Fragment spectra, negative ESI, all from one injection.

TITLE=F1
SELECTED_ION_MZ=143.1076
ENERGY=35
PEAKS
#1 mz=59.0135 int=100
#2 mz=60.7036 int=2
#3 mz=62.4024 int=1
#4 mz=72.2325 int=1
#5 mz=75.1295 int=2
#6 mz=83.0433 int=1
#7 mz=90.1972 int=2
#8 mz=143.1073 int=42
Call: Likely formula C8H16O2 ([M-H]-, ion C8H15O2-). This scan alone may not settle the call. Estimated probability 0.89. RT 284 s.
Annotated peaks: 143.1073 C8H15O2- (precursor) | 59.0135 C2H3O2- loss of C6H12
Structure candidates for C8H16O2 [M-H]-, most likely first: Hexyl acetate, CCCCCCOC(C)=O, p=23% | something else, p=77%

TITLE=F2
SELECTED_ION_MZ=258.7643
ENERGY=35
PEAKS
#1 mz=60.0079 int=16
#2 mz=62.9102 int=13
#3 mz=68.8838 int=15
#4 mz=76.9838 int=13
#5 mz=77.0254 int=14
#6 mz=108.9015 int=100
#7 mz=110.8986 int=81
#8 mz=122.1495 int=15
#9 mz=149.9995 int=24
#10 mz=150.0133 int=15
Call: Likely inorganic or metal-containing ion. This scan alone may not settle the call. Estimated probability 0.78. The spectrum may be mixed. RT 279 s.

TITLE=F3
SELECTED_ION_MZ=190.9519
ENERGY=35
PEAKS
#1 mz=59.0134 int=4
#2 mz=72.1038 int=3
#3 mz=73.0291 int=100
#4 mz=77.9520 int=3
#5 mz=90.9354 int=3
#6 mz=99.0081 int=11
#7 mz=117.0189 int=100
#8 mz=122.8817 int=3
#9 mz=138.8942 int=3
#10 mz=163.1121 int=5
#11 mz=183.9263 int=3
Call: Not annotated. RT 284 s.

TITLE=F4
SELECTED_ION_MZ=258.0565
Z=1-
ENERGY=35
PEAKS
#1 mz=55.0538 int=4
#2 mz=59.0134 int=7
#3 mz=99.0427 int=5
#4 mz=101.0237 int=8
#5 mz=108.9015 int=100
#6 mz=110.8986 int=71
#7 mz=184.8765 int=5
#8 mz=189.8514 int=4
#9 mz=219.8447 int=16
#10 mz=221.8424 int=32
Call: Likely inorganic or metal-containing ion. Estimated probability 0.80. RT 277 s.

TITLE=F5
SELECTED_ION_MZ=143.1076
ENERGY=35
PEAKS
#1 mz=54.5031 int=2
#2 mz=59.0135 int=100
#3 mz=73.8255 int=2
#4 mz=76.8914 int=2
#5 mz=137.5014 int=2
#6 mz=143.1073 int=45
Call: Likely formula C8H16O2 ([M-H]-, ion C8H15O2-). This scan alone may not settle the call. Estimated probability 0.72. RT 276 s.
Annotated peaks: 143.1073 C8H15O2- (precursor) | 59.0135 C2H3O2- loss of C6H12
Structure candidates for C8H16O2 [M-H]-, most likely first: Hexyl acetate, CCCCCCOC(C)=O, p=22% | something else, p=78%

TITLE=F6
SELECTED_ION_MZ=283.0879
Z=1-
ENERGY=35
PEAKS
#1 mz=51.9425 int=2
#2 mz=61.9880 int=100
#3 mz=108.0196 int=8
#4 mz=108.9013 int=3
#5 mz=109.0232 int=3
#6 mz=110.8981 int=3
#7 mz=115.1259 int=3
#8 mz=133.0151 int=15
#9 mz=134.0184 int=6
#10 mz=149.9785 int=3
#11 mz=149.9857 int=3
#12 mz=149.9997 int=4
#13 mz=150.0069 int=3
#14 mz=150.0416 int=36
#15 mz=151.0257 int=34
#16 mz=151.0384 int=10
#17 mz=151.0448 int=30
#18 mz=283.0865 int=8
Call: Composition C10H12N5O5-; not identified further. The selected precursor is its M+1 isotope peak. Estimated probability 0.97. The spectrum may be mixed. RT 278 s.

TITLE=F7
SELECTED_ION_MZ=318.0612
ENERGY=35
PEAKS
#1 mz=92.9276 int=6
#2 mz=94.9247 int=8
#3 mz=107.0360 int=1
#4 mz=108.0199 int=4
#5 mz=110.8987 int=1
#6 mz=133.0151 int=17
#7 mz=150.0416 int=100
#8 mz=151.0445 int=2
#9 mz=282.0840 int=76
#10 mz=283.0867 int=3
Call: Likely Guanosine, Nc1nc2c(ncn2C2OC(CO)C(O)C2O)c(=O)[nH]1 (C10H13N5O5, [M+Cl]-). Likely class: Purine nucleosides. Estimated probability 0.87. RT 277 s.
Annotated peaks: 282.0840 C10H12N5O5- loss of HCl | 150.0416 C5H4N5O- (piece *n1cnc2c(=O)[nH]c(N)nc21) | 108.0199 C4H2N3O-
Structure candidates for C10H13N5O5 [M+Cl]-, most likely first: Guanosine, Nc1nc2c(ncn2C2OC(CO)C(O)C2O)c(=O)[nH]1, p=87% | something else, p=13%

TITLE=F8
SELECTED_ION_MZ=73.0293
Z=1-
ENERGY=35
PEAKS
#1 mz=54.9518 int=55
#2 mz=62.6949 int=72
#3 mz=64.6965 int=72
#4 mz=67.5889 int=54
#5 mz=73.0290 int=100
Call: Composition C3H5O2-; not identified further. May be an in-source fragment. Much of the strong signal is not assigned to this ion. RT 278 s.

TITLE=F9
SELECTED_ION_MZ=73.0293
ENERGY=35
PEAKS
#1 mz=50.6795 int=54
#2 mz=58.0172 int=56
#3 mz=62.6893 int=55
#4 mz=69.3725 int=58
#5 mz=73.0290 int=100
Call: Composition C3H5O2-; not identified further. May be an in-source fragment. Much of the strong signal is not assigned to this ion. RT 284 s.

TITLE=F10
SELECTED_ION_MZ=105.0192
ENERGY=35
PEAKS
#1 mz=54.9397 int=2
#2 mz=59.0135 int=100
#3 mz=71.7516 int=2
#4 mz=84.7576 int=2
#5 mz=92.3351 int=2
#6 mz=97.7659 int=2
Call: Composition C3H5O4-; not identified further. This scan alone may not settle the call. Estimated probability 0.98. RT 283 s.
Annotated peaks: 59.0135 C2H3O2- loss of CH2O2

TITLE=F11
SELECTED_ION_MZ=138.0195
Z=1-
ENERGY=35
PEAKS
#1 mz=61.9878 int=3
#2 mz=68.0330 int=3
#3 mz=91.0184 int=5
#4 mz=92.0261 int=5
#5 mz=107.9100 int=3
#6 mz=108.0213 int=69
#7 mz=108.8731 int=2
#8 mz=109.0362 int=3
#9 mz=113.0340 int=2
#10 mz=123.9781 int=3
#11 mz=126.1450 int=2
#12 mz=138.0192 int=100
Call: Likely formula C6H5NO3 ([M-H]-, ion C6H4NO3-). RT 285 s.

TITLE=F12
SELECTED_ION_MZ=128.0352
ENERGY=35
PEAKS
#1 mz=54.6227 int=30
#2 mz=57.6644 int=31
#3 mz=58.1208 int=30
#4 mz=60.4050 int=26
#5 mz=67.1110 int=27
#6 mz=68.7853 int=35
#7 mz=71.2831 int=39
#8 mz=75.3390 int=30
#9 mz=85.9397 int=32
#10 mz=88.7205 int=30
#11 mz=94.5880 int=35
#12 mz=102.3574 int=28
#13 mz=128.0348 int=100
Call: Tentative composition C5H6NO3-. This scan alone may not settle the call. Much of the strong signal is not assigned to this ion. RT 275 s.

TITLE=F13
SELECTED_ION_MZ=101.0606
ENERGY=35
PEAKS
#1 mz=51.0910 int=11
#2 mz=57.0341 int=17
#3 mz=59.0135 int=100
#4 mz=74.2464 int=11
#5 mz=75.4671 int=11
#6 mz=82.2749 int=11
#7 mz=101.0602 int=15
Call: Likely formula C5H10O2 ([M-H]-, ion C5H9O2-). Estimated probability 0.75. RT 286 s.
Annotated peaks: 101.0602 C5H9O2- (precursor) | 59.0135 C2H3O2- loss of C3H6 | 57.0341 C3H5O- loss of C2H4O
Structure candidates for C5H10O2 [M-H]-, most likely first: Propyl acetate, CCCOC(C)=O, p=18% | Isopropyl acetate, CC(=O)OC(C)C, p=11% | Methyl isobutyrate, COC(=O)C(C)C, p=5% | isovalerate, CC(C)CC(=O)O, p=5% | pent-4-ene-2,2-diol, C=CCC(C)(O)O, p=4% | something else, p=57%

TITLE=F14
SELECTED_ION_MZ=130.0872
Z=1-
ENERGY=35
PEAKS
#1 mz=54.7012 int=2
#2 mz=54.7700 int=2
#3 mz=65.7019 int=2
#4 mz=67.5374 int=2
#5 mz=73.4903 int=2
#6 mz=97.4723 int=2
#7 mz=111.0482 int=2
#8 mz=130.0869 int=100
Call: Composition C6H12NO2-; not identified further. This scan alone may not settle the call. RT 284 s.

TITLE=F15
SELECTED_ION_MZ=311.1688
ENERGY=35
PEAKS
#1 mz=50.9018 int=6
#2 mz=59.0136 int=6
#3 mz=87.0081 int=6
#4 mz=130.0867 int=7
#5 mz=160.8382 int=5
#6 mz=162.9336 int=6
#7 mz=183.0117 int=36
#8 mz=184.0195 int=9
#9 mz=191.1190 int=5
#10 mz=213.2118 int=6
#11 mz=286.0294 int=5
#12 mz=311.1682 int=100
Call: Likely formula C17H28O3S ([M-H]-, ion C17H27O3S-). Likely class: Benzene and substituted derivatives. This scan alone may not settle the call. Estimated probability 0.93. RT 276 s.
Annotated peaks: 311.1682 C17H27O3S- (precursor) | 184.0195 C8H8O3S-• | 183.0117 C8H7O3S- | 87.0081 C3H3O3- | 59.0136 C2H3O2-
Structure candidates for C17H28O3S [M-H]-, most likely first: 4-undecan-3-ylbenzenesulfonic acid, CCCCCCCCC(CC)c1ccc(S(=O)(=O)O)cc1, p=12% | 4-undecan-6-ylbenzenesulfonic acid, CCCCCC(CCCCC)c1ccc(S(=O)(=O)O)cc1, p=10% | C11-LAS, CCCCCCC(CCCC)c1ccc(S(=O)(=O)O)cc1, p=6% | 4-undecan-2-ylbenzenesulfonic acid, CCCCCCCCCC(C)c1ccc(S(=O)(=O)O)cc1, p=6% | something else, p=66%

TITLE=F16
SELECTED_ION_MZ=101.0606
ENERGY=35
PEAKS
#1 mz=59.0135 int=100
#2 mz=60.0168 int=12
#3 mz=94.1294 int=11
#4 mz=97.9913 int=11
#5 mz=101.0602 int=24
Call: Tentative composition C5H9O2-. Estimated probability 0.54. The spectrum may be mixed. RT 281 s.
Annotated peaks: 101.0602 C5H9O2- (precursor) | 59.0135 C2H3O2- loss of C3H6

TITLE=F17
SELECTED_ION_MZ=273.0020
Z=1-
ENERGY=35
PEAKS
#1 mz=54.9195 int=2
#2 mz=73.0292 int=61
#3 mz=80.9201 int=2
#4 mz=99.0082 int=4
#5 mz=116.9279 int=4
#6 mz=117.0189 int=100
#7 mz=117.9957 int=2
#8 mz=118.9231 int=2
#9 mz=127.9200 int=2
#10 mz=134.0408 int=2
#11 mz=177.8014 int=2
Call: Ranked ion formulas (unconfirmed): C6H10O10P- (63% of fragment height). Top candidate: [M-H]- of C6H11O10P. Under C6H10O10P-: peaks explained: 117.0189 C4H5O4-, 99.0082 C4H3O3-, 73.0292 C3H5O2-. RT 286 s.

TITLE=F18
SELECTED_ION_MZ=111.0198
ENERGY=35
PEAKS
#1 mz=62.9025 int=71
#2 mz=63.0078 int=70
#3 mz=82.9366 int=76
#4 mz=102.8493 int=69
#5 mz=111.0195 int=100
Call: Likely inorganic or metal-containing ion. Estimated probability 0.65. The spectrum may be mixed. RT 281 s.

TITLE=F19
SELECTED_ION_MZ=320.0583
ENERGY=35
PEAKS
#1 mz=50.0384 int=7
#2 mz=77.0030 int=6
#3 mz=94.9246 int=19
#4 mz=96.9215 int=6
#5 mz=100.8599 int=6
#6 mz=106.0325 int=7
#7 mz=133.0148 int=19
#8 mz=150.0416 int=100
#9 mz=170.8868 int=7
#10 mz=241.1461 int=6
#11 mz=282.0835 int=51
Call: [M+Cl]- of C10H13N5O5; a weak lead is Guanosine, Nc1nc2c(ncn2C2OC(CO)C(O)C2O)c(=O)[nH]1 or something close to it. The selected precursor is its M+2 isotope peak. Estimated probability 0.56. RT 279 s.

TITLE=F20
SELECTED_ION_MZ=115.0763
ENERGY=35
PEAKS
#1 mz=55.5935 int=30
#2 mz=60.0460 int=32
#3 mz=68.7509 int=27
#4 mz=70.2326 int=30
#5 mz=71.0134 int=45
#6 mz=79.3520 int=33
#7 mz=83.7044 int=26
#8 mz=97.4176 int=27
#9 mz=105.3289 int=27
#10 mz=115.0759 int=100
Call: Tentative composition C6H11O2-. This scan alone may not settle the call. Much of the strong signal is not assigned to this ion. RT 275 s.

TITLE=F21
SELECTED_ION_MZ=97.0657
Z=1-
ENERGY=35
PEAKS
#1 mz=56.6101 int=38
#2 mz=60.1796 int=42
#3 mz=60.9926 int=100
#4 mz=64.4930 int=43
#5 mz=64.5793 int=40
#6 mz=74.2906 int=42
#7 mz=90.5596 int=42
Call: Composition C6H9O-; not identified further. May be an in-source fragment. Much of the strong signal is not assigned to this ion. RT 283 s.

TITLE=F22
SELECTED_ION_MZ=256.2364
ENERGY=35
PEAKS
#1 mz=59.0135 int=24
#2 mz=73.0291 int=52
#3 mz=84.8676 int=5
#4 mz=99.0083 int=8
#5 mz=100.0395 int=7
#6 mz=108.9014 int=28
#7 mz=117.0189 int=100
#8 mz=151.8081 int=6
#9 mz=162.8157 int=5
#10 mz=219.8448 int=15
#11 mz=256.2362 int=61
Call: Composition C16H31O2-; not identified further. The selected precursor is its M+1 isotope peak. The spectrum may be mixed. RT 284 s.

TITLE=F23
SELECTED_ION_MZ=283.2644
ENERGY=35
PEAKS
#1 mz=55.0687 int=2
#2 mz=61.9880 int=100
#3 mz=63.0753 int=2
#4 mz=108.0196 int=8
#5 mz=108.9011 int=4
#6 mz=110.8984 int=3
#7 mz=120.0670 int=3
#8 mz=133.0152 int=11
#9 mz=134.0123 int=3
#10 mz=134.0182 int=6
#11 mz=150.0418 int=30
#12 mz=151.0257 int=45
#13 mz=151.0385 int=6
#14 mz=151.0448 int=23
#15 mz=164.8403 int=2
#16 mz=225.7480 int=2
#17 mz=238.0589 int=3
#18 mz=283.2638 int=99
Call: Composition C18H35O2-; not identified further. Much of the strong signal is not assigned to this ion. The spectrum may be mixed. RT 280 s.

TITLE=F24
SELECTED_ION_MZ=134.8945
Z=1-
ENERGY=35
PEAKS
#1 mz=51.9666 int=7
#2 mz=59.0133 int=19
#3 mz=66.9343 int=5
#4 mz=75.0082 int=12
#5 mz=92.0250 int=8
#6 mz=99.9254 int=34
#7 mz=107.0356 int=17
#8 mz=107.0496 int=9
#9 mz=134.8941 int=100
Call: Not annotated. RT 284 s.

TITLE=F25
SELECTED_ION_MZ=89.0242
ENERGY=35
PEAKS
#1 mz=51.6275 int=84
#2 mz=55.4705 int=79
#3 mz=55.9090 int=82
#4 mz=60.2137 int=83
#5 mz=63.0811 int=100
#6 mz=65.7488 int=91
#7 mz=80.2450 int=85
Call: Tentative composition C3H5O3-. May be an in-source fragment. Much of the strong signal is not assigned to this ion. RT 276 s.

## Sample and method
Organism or sample type: Vibrio cholerae
Instrument: Thermo Fusion Orbitrap
Study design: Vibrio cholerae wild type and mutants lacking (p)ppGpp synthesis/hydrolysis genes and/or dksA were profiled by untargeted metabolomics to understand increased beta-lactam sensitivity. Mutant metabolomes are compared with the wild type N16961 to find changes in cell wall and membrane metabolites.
Method: hilic neg
Material: bacterial cells
Strain: N16961 background
This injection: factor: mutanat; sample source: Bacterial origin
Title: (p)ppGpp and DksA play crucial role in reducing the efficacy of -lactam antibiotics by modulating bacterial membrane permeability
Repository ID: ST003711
